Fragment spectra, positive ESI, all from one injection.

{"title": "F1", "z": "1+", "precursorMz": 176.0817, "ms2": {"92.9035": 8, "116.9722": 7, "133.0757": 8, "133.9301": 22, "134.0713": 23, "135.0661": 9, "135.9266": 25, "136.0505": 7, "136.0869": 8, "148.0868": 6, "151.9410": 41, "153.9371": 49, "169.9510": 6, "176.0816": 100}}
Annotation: Ion formula probably C9H10N3O+. Elutes at 423 s.

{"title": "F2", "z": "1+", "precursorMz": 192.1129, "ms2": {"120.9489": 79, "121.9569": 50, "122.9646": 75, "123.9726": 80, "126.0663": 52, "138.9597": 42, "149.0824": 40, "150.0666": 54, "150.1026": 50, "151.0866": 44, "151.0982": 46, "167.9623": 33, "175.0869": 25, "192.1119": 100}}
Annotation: Ion formula probably C10H14N3O+. The call may need more than this one scan. Elutes at 423 s.

{"title": "F3", "z": "1+", "precursorMz": 565.5657, "ms2": {"91.9289": 3, "115.9636": 3, "172.9266": 3, "281.2950": [31, "C18H37N2+"], "282.2782": [91, "C18H36NO+"], "283.2841": 17, "299.3053": [21, "C18H39N2O+"], "309.3267": [29, "C20H41N2+"], "310.3092": [100, "C20H40NO+"], "311.3136": 18, "327.3368": [19, "C20H43N2O+"], "341.2101": 3, "403.1959": 3, "565.5629": [12, "C36H73N2O2+ (precursor)"]}}
Annotation: Likely N-[2-(hexadecanoylamino)ethyl]octadecanamide, CCCCCCCCCCCCCCCCCC(=O)NCCNC(=O)CCCCCCCCCCCCCCC or a close isomer (C36H72N2O2, [M+H]+). Class: Fatty Acyls. (p = 0.73). Elutes at 423 s.
Candidates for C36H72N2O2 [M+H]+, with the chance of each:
- N-[2-(hexadecanoylamino)ethyl]octadecanamide, CCCCCCCCCCCCCCCCCC(=O)NCCNC(=O)CCCCCCCCCCCCCCC, p=0.73
- not listed, p=0.27

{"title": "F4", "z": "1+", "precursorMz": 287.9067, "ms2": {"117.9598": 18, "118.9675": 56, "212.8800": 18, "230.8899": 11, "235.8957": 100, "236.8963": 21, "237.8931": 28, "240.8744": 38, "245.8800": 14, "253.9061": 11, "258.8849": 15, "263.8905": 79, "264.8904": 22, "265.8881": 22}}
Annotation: Reads as inorganic or metal-containing ion. (p = 0.80). Elutes at 424 s.

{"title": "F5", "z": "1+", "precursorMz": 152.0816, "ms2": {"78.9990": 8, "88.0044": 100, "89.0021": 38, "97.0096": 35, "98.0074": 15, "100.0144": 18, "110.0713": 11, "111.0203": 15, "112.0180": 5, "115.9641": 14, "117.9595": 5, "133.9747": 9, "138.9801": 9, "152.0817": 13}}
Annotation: Ion formula probably C7H10N3O+. The call may need more than this one scan. Some main peaks are unassigned, so the spectrum may be mixed. Elutes at 425 s.

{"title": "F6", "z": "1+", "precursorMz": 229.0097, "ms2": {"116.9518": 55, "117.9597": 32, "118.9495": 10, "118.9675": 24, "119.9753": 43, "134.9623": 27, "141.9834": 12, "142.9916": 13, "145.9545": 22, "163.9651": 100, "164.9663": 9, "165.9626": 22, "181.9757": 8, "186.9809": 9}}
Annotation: Reads as inorganic or metal-containing ion. (p = 0.80). Elutes at 427 s.

{"title": "F7", "z": "1+", "precursorMz": 509.5013, "ms2": {"57.0706": 3, "77.0695": 3, "253.2641": [31, "C16H33N2+"], "254.2475": [100, "C16H32NO+"], "254.2713": 5, "255.2511": 16, "271.2748": [29, "C16H35N2O+"], "281.2951": [32, "C18H37N2+"], "282.2782": [94, "C18H36NO+"], "282.3054": 4, "283.2831": 22, "299.3051": [24, "C18H39N2O+"], "310.3088": 3, "509.5053": [17, "C32H65N2O2+ (precursor)"]}}
Annotation: Likely N-[2-(tetradecanoylamino)ethyl]hexadecanamide, CCCCCCCCCCCCCCCC(=O)NCCNC(=O)CCCCCCCCCCCCC or a close isomer (C32H64N2O2, [M+H]+). (p = 0.78). Elutes at 430 s.
Candidates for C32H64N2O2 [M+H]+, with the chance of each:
- N-[2-(tetradecanoylamino)ethyl]hexadecanamide, CCCCCCCCCCCCCCCC(=O)NCCNC(=O)CCCCCCCCCCCCC, p=0.78
- not listed, p=0.22

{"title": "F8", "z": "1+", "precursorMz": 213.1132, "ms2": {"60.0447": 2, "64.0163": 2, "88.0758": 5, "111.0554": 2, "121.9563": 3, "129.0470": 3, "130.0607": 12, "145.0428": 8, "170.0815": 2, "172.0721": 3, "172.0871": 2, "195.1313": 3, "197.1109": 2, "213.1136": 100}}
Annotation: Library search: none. No formula scored well. Fragments with one fitting formula: 88.0758 C4H10NO+, 60.0447 C2H6NO+. Elutes at 430 s.

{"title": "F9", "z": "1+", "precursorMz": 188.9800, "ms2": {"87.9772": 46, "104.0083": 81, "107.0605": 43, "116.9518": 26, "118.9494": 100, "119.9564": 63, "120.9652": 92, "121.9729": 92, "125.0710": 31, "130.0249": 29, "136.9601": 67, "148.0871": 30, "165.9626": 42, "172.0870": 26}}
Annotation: Reads as inorganic or metal-containing ion. This scan alone may not settle the call. (p = 0.78). Elutes at 433 s.

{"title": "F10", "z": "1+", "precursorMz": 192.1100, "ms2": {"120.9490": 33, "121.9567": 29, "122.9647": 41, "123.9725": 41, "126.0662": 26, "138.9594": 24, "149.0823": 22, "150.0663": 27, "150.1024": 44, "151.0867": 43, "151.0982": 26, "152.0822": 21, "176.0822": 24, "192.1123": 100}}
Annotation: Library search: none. No formula scored well. Elutes at 433 s.

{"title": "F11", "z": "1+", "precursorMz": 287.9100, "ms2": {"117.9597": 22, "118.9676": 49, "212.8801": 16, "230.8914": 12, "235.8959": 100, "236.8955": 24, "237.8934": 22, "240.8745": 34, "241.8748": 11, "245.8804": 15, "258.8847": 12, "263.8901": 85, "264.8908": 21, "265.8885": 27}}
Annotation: Reads as inorganic or metal-containing ion. (p = 0.80). Elutes at 434 s.

{"title": "F12", "z": "1+", "precursorMz": 537.5300, "ms2": {"103.8759": 3, "143.1314": 3, "160.9315": 3, "264.2682": 3, "281.2944": [34, "C18H37N2+"], "282.2781": [100, "C18H36NO+"], "283.2819": 17, "289.2728": 3, "299.3058": [23, "C18H39N2O+"], "300.3089": 4, "371.1652": 4, "394.9694": 3, "408.1198": 3, "537.5370": [4, "C34H69N2O2+ (precursor)"]}}
Annotation: Tentatively N-[2-(hexadecanoylamino)ethyl]hexadecanamide, CCCCCCCCCCCCCCCC(=O)NCCNC(=O)CCCCCCCCCCCCCCC or a related isomer (C34H68N2O2, [M+H]+). Class: Fatty Acyls. (p = 0.67). Elutes at 435 s.
Candidates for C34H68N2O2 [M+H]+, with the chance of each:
- N-[2-(hexadecanoylamino)ethyl]hexadecanamide, CCCCCCCCCCCCCCCC(=O)NCCNC(=O)CCCCCCCCCCCCCCC, p=0.67
- not listed, p=0.33

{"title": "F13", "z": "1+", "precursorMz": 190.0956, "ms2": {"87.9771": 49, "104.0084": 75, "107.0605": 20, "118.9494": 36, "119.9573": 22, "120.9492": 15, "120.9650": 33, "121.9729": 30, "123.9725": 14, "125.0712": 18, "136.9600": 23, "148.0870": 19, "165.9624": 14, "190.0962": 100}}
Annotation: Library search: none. No formula scored well. Elutes at 436 s.

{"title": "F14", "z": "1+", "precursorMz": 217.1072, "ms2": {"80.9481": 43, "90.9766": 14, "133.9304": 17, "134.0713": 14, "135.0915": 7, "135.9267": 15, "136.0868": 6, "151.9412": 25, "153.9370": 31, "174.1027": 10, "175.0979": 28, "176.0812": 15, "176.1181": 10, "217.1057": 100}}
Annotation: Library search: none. No formula scored well. Mass differences fit C2H2O to 175.0979, HNCO to 174.1027. Fragments with one fitting formula: 135.0915 C8H11N2+. Elutes at 438 s.

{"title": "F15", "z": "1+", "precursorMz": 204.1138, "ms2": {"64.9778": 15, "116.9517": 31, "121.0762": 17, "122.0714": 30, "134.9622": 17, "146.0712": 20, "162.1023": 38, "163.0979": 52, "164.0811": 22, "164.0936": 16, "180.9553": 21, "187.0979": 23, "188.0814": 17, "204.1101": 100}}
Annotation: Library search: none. No formula scored well. Mass differences fit C2H2O to 162.1023. Elutes at 439 s.

{"title": "F16", "z": "1+", "precursorMz": 195.1236, "ms2": {"58.0656": [27, "C3H8N+ (C6H7N3O lost)"], "59.0609": [22, "C2H7N2+ (C7H8N2O lost)"], "89.0597": 44, "135.0443": 77, "135.0663": [60, "C6H7N4+ (C3H8O lost)"], "135.0915": [31, "C8H11N2+ (CH4N2O lost)"], "136.0869": [100, "C7H10N3+ (C2H5NO lost)"], "150.0661": [18, "C7H8N3O+ (C2H7N lost)"], "152.0818": [31, "C7H10N3O+ (C2H5N lost)"], "152.1181": [24, "C8H14N3+ (HNCO lost)"], "153.0773": [27, "C6H9N4O+ (C3H6 lost)"], "154.0971": [25, "C7H12N3O+ (C2H3N lost)"], "178.0979": [23, "C9H12N3O+ (NH3 lost)"], "195.1250": [63, "C9H15N4O+ (precursor)"]}}
Annotation: Ion formula probably C9H15N4O+. This scan alone may not settle the call. (p = 0.66). Elutes at 439 s.

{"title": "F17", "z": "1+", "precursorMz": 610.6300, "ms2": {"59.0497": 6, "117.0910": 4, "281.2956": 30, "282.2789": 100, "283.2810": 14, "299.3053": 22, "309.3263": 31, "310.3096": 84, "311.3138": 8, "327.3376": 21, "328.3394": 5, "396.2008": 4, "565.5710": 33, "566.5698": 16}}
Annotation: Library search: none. No formula scored well. Mass differences fit C2H7N to 565.5710. Fragments with one fitting formula: 59.0497 C3H7O+. Elutes at 441 s.

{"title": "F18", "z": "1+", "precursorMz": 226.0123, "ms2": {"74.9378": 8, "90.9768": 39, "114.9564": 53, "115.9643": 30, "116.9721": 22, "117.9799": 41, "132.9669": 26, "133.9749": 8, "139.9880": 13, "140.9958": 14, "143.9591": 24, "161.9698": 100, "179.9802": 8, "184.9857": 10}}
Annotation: Reads as inorganic or metal-containing ion. (p = 0.80). Elutes at 441 s.

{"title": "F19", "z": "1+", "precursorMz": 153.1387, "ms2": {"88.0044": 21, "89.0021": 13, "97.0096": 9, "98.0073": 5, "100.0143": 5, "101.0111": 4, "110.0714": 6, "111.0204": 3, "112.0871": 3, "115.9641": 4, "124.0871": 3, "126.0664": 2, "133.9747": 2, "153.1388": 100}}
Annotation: Ion formula probably C9H17N2+. The call may need more than this one scan. Elutes at 441 s.

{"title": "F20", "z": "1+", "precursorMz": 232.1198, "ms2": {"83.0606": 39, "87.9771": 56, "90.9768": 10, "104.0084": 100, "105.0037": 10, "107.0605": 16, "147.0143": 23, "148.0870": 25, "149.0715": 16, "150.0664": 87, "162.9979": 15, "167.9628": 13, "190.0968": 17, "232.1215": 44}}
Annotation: Ion formula probably C11H14N5O+. This scan alone may not settle the call. Elutes at 442 s.

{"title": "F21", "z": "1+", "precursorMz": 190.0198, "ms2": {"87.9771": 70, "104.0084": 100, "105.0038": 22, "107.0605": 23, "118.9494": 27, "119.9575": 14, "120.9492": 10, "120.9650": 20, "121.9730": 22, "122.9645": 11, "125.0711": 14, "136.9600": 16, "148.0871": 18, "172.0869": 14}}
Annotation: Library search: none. No formula scored well. Elutes at 443 s.

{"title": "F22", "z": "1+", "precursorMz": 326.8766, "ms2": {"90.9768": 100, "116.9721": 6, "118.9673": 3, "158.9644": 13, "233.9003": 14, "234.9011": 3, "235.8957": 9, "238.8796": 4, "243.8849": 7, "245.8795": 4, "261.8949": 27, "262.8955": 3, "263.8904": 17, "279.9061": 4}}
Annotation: Reads as inorganic or metal-containing ion. (p = 0.80). Elutes at 443 s.

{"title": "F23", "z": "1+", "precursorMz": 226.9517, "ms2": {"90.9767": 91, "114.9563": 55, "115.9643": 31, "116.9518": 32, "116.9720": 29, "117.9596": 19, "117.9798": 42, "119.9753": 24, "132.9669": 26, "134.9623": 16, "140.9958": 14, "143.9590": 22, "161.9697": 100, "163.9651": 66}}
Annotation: Reads as inorganic or metal-containing ion. (p = 0.80). Elutes at 444 s.

{"title": "F24", "z": "1+", "precursorMz": 231.1230, "ms2": {"83.0606": [47, "C4H7N2+ (C8H8N2O lost)"], "87.9772": 18, "90.9768": 16, "104.0084": 23, "107.0603": [21, "C6H7N2+ (C6H8N2O lost)"], "118.9493": 17, "148.0871": [43, "C8H10N3+ (C4H5NO lost)"], "149.0704": [25, "C8H9N2O+ (C4H6N2 lost)"], "150.0664": [100, "C7H8N3O+ (C5H7N lost)"], "162.9978": 34, "165.9625": 35, "167.9624": 17, "190.0969": [25, "C10H12N3O+ (C2H3N lost)"], "231.1232": [94, "C12H15N4O+ (precursor)"]}}
Annotation: Ion formula probably C12H15N4O+. The call may need more than this one scan. (p = 0.79). Elutes at 444 s.

{"title": "F25", "z": "1+", "precursorMz": 565.5668, "ms2": {"281.2950": [31, "C18H37N2+"], "282.2783": [100, "C18H36NO+"], "283.2823": 19, "299.3052": [24, "C18H39N2O+"], "300.3093": 5, "309.3262": [28, "C20H41N2+"], "310.3092": [93, "C20H40NO+"], "311.3131": 21, "327.3368": [25, "C20H43N2O+"], "328.3398": 6, "565.5663": [11, "C36H73N2O2+ (precursor)"]}}
Annotation: Likely N-[2-(hexadecanoylamino)ethyl]octadecanamide, CCCCCCCCCCCCCCCCCC(=O)NCCNC(=O)CCCCCCCCCCCCCCC or a close isomer (C36H72N2O2, [M+H]+). Class: Fatty Acyls. (p = 0.73). Elutes at 444 s.
Candidates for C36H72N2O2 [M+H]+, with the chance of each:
- N-[2-(hexadecanoylamino)ethyl]octadecanamide, CCCCCCCCCCCCCCCCCC(=O)NCCNC(=O)CCCCCCCCCCCCCCC, p=0.73
- not listed, p=0.27

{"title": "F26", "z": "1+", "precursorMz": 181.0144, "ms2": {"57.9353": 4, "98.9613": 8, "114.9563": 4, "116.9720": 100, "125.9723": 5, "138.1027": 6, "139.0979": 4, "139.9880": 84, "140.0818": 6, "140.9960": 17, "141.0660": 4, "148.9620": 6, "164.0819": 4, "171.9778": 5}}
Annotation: Reads as inorganic or metal-containing ion. (p = 0.80). Elutes at 445 s.

{"title": "F27", "z": "1+", "precursorMz": 175.1000, "ms2": {"90.9766": 4, "107.9668": 34, "133.0761": [15, "C8H9N2+ (CH2N2 lost)"], "133.9302": 6, "134.0711": [23, "C7H8N3+ (C2H3N lost)"], "135.0558": 3, "135.0915": [12, "C8H11N2+ (CN2 lost)"], "136.0996": 9, "147.0919": 3, "148.0867": [9, "C8H10N3+ (HCN lost)"], "151.9410": 17, "158.0715": [29, "C9H8N3+ (NH3 lost)"], "159.0664": [11, "C8H7N4+ (CH4 lost)"], "175.0981": [100, "C9H11N4+ (precursor)"]}}
Annotation: Ion formula probably C9H11N4+. (p = 0.87). Elutes at 445 s.

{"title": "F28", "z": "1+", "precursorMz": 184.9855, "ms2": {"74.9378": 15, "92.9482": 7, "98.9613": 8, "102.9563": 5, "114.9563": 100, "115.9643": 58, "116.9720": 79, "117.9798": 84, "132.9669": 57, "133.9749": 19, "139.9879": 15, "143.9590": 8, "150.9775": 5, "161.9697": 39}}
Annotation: Reads as inorganic or metal-containing ion. (p = 0.80). Elutes at 446 s.

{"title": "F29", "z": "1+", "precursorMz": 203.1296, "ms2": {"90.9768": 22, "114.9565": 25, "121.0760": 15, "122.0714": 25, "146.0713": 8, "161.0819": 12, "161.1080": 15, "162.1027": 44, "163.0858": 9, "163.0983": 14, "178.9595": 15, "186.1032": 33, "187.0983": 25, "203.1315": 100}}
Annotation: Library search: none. Formula candidates: C11H15N4+, score 0.82. Top candidate: [M+H]+ of C11H14N4. Under C11H15N4+: assigned ions: 187.0983 C10H11N4+, 186.1032 C11H12N3+, 163.0983 C8H11N4+, 162.1027 C9H12N3+, 161.1080 C10H13N2+, 161.0819 C8H9N4+, 146.0713 C8H8N3+, 122.0714 C6H8N3+, 121.0760 C7H9N2+. Mass differences fit NH3 to 186.1032, C3H6 to 161.0819. Elutes at 447 s.

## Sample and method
Source: Mus musculus
Acquired on: Q Exactive
Study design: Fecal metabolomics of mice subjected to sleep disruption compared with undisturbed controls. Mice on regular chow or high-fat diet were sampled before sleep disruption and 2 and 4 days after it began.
Preparation in this study: Fecal samples extracted and analysed by C18 reversed-phase UHPLC on a Thermo Q Exactive, positive-mode LC-MS/MS.
Material: feces
Treatment: control (no sleep disruption)
Medium: regular chow diet
Latitude and longitude as deposited: 42.06 N, 87.67 W
Strain: C57BL/6N
Method: C18 RP UHPLC, Q Exactive, positive mode
Time: day 4 of sleep disruption
Project: ONR MouseStudy
